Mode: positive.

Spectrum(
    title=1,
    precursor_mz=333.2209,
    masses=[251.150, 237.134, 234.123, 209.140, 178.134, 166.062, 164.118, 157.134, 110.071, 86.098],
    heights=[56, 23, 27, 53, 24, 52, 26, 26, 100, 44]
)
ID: By mass alone: 110.071 C5H8N3+. No formula scored well. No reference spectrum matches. RT 238 s.

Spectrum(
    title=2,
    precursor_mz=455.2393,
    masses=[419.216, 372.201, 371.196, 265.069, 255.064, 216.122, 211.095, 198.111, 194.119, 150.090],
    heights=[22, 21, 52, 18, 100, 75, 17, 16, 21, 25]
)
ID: No formula scored well. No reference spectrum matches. RT 241 s.

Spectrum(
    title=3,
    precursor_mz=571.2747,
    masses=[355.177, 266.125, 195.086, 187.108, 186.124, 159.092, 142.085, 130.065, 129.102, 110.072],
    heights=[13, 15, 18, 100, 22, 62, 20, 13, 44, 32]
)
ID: By mass alone: 159.092 C10H11N2+, 130.065 C9H8N+. No formula scored well. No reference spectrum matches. RT 245 s.

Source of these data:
Source given for the study: food metagenome
Instrument: maXis
Study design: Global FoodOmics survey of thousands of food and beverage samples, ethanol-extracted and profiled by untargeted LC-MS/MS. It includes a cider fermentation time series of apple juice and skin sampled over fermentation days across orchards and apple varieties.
Extract: ethanol-water
Material: food
Method: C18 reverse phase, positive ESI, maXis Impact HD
Title: GFOP - Food - Plate1-26;28
